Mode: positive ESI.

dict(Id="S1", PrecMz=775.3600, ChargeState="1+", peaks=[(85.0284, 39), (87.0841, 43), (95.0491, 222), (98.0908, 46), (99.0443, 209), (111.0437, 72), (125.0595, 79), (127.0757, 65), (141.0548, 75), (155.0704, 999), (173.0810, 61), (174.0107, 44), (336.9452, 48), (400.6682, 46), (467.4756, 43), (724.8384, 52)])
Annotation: Fragments with one fitting formula: 173.0810 C8H13O4+, 155.0704 C8H11O3+, 141.0548 C7H9O3+, 127.0757 C7H11O2+, 125.0595 C7H9O2+, 99.0443 C5H7O2+, 95.0491 C6H7O+. No formula scored well. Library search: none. Elutes at 340 s.

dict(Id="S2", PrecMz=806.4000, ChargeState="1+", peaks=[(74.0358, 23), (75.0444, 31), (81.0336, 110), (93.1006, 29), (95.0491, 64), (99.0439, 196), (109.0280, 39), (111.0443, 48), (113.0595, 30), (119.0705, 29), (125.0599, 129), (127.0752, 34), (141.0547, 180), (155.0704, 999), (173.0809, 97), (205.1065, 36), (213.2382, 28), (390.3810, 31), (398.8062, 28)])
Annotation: Fragments with one fitting formula: 173.0809 C8H13O4+, 155.0704 C8H11O3+, 141.0547 C7H9O3+, 125.0599 C7H9O2+, 99.0439 C5H7O2+, 95.0491 C6H7O+, 81.0336 C5H5O+. No formula scored well. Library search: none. Elutes at 341 s.

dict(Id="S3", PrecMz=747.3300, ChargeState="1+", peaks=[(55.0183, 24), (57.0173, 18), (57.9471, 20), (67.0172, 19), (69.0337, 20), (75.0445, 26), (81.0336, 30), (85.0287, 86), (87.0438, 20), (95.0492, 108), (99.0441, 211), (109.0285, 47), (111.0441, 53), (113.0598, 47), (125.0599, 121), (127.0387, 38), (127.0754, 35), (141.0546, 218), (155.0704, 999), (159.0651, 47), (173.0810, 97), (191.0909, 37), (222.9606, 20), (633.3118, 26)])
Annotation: Fragments with one fitting formula: 173.0810 C8H13O4+, 155.0704 C8H11O3+, 141.0546 C7H9O3+, 125.0599 C7H9O2+, 111.0441 C6H7O2+, 99.0441 C5H7O2+, 95.0492 C6H7O+, 85.0287 C4H5O2+. Tentative formulas, best first: C31H55O20+ 0.32. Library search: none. Elutes at 337 s.

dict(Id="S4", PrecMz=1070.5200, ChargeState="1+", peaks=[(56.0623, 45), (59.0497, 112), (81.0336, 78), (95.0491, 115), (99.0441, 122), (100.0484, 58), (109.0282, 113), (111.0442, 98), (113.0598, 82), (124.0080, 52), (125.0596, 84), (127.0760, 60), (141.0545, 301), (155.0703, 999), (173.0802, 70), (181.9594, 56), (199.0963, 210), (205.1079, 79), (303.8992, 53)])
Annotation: Fragments with one fitting formula: 155.0703 C8H11O3+, 141.0545 C7H9O3+, 127.0760 C7H11O2+, 125.0596 C7H9O2+, 113.0598 C6H9O2+, 111.0442 C6H7O2+, 109.0282 C6H5O2+, 99.0441 C5H7O2+, 95.0491 C6H7O+, 81.0336 C5H5O+, 59.0497 C3H7O+. No formula scored well. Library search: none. Elutes at 342 s.

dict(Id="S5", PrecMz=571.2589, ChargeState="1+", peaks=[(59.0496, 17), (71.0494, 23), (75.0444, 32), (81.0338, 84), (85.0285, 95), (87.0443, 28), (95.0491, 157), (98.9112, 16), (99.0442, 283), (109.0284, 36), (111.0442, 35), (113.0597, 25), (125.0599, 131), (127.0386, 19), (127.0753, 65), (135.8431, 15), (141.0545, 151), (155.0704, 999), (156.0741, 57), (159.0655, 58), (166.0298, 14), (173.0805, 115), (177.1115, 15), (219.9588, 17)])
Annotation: Best ion formula, uncertain: C24H43O15+. (p = 0.82). Elutes at 338 s.
Peak assignments: 81.0338 = C5H5O+ | 85.0285 = C4H5O2+ | 95.0491 = C6H7O+ | 99.0442 = C5H7O2+ | 125.0599 = C7H9O2+ | 127.0753 = C7H11O2+ | 141.0545 = C7H9O3+ | 155.0704 = C8H11O3+ | 159.0655 = C7H11O4+ | 173.0805 = C8H13O4+

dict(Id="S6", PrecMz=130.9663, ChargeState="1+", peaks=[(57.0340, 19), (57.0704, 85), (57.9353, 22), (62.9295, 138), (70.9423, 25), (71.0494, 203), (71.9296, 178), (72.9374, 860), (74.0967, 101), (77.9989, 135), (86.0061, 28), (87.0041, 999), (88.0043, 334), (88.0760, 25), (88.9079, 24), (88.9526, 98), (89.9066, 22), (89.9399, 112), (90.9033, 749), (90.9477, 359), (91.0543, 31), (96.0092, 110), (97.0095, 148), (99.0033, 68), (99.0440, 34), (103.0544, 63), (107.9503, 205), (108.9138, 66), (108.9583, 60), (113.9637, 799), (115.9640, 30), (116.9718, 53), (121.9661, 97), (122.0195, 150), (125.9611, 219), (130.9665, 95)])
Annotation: Reads as iron adduct ion (FeC2H5NO2+). (p = 0.97). Elutes at 341 s.

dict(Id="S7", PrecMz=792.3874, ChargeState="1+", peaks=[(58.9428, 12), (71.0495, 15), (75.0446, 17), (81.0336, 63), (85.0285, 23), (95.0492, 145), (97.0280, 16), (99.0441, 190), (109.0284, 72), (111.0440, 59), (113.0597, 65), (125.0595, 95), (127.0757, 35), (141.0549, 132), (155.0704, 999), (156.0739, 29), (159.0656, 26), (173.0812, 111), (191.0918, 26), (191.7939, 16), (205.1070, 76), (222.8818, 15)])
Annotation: Fragments with one fitting formula: 173.0812 C8H13O4+, 155.0704 C8H11O3+, 141.0549 C7H9O3+, 125.0595 C7H9O2+, 113.0597 C6H9O2+, 111.0440 C6H7O2+, 109.0284 C6H5O2+, 99.0441 C5H7O2+, 95.0492 C6H7O+, 81.0336 C5H5O+. No formula scored well. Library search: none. Elutes at 343 s.

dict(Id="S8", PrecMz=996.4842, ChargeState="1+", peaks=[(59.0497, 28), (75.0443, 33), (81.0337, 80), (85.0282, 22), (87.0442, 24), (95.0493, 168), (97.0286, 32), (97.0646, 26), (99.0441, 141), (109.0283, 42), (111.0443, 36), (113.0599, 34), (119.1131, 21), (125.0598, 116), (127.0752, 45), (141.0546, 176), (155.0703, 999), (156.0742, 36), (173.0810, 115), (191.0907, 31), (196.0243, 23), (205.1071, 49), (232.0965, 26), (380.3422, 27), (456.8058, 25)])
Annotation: Fragments with one fitting formula: 173.0810 C8H13O4+, 155.0703 C8H11O3+, 141.0546 C7H9O3+, 125.0598 C7H9O2+, 99.0441 C5H7O2+, 95.0493 C6H7O+, 81.0337 C5H5O+. No formula scored well. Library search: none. Elutes at 343 s.

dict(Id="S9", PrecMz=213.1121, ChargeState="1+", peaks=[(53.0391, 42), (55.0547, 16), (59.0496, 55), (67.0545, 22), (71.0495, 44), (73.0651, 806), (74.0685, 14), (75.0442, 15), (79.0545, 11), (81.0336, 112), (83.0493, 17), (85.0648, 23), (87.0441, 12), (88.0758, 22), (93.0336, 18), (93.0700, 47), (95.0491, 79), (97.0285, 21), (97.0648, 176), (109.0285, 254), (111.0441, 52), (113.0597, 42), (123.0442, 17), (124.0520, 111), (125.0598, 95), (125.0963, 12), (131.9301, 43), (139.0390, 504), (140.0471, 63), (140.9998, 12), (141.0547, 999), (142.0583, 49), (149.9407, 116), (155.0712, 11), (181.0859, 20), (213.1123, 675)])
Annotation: Likely formula C11H16O4 ([M+H]+, ion C11H17O4+). (p = 0.85). Elutes at 341 s.
Peak assignments: 53.0391 = C4H5+ | 59.0496 = C3H7O+ | 71.0495 = C4H7O+ | 73.0651 = C4H9O+ | 81.0336 = C5H5O+ | 93.0700 = C7H9+ | 95.0491 = C6H7O+ | 97.0648 = C6H9O+ | 109.0285 = C6H5O2+ | 111.0441 = C6H7O2+ | 113.0597 = C6H9O2+ | 124.0520 = C7H8O2+• | 125.0598 = C7H9O2+ loss of C4H8O2 | 139.0390 = C7H7O3+ loss of C4H10O | 141.0547 = C7H9O3+ loss of C4H8O | 213.1123 = precursor

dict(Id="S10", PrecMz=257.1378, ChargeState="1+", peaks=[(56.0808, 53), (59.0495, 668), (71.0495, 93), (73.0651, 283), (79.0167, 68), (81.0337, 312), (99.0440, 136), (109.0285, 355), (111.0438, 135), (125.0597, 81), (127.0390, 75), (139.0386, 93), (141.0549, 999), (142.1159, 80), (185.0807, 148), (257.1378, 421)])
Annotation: Tentative formulas, best first: C13H21O5+ 0.59. Top candidate: [M+H]+ of C13H20O5. Under C13H21O5+: peaks explained: 185.0807 C9H13O4+, 141.0549 C7H9O3+, 139.0386 C7H7O3+, 127.0390 C6H7O3+, 125.0597 C7H9O2+, 111.0438 C6H7O2+, 109.0285 C6H5O2+, 99.0440 C5H7O2+, 81.0337 C5H5O+, 73.0651 C4H9O+, 71.0495 C4H7O+, 59.0495 C3H7O+. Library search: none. Elutes at 339 s.

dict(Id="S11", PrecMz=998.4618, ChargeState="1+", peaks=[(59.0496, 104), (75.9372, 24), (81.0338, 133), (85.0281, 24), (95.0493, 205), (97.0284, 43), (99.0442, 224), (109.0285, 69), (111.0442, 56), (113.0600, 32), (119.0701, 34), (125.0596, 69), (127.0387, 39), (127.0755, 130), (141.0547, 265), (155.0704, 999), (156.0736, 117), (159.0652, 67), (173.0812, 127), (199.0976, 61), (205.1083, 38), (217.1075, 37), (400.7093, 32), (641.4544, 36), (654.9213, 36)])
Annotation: Fragments with one fitting formula: 155.0704 C8H11O3+, 141.0547 C7H9O3+, 127.0755 C7H11O2+, 125.0596 C7H9O2+, 111.0442 C6H7O2+, 109.0285 C6H5O2+, 99.0442 C5H7O2+, 95.0493 C6H7O+, 81.0338 C5H5O+, 59.0496 C3H7O+. No formula scored well. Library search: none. Elutes at 342 s.

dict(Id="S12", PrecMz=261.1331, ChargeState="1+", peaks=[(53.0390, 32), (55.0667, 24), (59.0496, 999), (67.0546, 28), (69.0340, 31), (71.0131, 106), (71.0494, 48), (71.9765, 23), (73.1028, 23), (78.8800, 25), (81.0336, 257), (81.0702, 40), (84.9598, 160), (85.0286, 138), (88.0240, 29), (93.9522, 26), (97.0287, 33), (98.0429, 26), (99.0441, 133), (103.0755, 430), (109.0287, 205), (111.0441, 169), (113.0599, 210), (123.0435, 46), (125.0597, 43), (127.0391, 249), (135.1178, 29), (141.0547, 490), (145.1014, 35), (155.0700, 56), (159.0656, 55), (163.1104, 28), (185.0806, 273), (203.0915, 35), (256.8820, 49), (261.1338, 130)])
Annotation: Best ion formula, uncertain: C12H21O6+. (p = 0.72). Elutes at 339 s.
Peak assignments: 59.0496 = C3H7O+ | 71.0131 = C3H3O2+ | 71.0494 = C4H7O+ | 81.0336 = C5H5O+ | 81.0702 = C6H9+ | 85.0286 = C4H5O2+ | 99.0441 = C5H7O2+ | 103.0755 = C5H11O2+ | 109.0287 = C6H5O2+ | 111.0441 = C6H7O2+ | 113.0599 = C6H9O2+ | 123.0435 = C7H7O2+ | 125.0597 = C7H9O2+ | 127.0391 = C6H7O3+ | 141.0547 = C7H9O3+ | 155.0700 = C8H11O3+ | 159.0656 = C7H11O4+ | 185.0806 = C9H13O4+ loss of C3H8O2 | 261.1338 = precursor

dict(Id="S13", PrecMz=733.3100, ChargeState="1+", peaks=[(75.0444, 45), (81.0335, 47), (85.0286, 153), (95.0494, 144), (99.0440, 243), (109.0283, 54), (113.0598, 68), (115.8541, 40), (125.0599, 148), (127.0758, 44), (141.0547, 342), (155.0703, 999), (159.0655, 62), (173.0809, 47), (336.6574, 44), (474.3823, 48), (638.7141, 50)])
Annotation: Tentative formulas, best first: C34H53O15S+ 0.76. Top candidate: [M+H]+ of C34H52O15S. Under C34H53O15S+: fragment formulas: 173.0809 C8H13O4+, 159.0655 C7H11O4+, 155.0703 C8H11O3+, 141.0547 C7H9O3+, 127.0758 C7H11O2+, 125.0599 C7H9O2+, 113.0598 C6H9O2+, 109.0283 C6H5O2+, 99.0440 C5H7O2+, 95.0494 C6H7O+, 85.0286 C4H5O2+, 81.0335 C5H5O+, 75.0444 C3H7O2+. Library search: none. Elutes at 338 s.

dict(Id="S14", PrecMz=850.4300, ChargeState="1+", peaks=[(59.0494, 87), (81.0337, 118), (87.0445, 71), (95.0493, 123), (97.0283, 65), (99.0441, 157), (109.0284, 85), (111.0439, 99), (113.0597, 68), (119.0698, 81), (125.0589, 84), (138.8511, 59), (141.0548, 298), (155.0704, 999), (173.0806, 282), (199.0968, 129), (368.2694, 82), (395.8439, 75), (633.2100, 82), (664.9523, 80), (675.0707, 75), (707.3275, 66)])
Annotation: Fragments with one fitting formula: 155.0704 C8H11O3+, 141.0548 C7H9O3+, 119.0698 C5H11O3+, 113.0597 C6H9O2+, 111.0439 C6H7O2+, 109.0284 C6H5O2+, 99.0441 C5H7O2+, 97.0283 C5H5O2+, 95.0493 C6H7O+, 87.0445 C4H7O2+, 81.0337 C5H5O+, 59.0494 C3H7O+. No formula scored well. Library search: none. Elutes at 342 s.

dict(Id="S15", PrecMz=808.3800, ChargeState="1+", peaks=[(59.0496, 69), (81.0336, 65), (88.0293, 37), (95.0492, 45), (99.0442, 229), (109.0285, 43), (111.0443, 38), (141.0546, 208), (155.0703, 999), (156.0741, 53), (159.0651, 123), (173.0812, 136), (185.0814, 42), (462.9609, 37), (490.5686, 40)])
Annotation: Fragments with one fitting formula: 155.0703 C8H11O3+, 141.0546 C7H9O3+, 99.0442 C5H7O2+, 81.0336 C5H5O+, 59.0496 C3H7O+. No formula scored well. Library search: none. Elutes at 341 s.

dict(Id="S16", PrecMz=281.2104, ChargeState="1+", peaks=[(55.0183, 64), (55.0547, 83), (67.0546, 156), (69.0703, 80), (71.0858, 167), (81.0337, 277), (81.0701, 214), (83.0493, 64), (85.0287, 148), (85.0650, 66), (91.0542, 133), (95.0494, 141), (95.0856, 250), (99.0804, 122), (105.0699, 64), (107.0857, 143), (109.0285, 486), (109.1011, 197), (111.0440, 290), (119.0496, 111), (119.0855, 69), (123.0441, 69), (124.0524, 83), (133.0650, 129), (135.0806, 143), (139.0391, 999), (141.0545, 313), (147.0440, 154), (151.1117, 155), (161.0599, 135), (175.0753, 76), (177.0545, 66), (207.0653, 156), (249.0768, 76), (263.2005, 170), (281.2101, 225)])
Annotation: Likely formula C17H28O3 ([M+H]+, ion C17H29O3+). (p = 0.77). Elutes at 340 s.
Peak assignments: 55.0183 = C3H3O+ | 55.0547 = C4H7+ | 67.0546 = C5H7+ | 69.0703 = C5H9+ | 71.0858 = C5H11+ | 81.0337 = C5H5O+ | 81.0701 = C6H9+ | 83.0493 = C5H7O+ | 85.0287 = C4H5O2+ | 85.0650 = C5H9O+ | 91.0542 = C7H7+ | 95.0494 = C6H7O+ | 95.0856 = C7H11+ | 99.0804 = C6H11O+ | 105.0699 = C8H9+ | 107.0857 = C8H11+ | 109.0285 = C6H5O2+ | 109.1011 = C8H13+ | 111.0440 = C6H7O2+ | 119.0496 = C8H7O+ | 119.0855 = C9H11+ | 123.0441 = C7H7O2+ | 133.0650 = C9H9O+ | 135.0806 = C9H11O+ | 139.0391 = C7H7O3+ | 141.0545 = C7H9O3+ | 151.1117 = C10H15O+ | 263.2005 = C17H27O2+ loss of H2O | 281.2101 = precursor

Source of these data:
Organism or sample type: Homo sapiens
Mass spectrometer: Q Exactive
Sample metadata: time: 10:00 h; extract: 80% methanol; material: saliva
Dataset: SEED - Saliva Dataset
Tags: saliva, human, SEED
Accession: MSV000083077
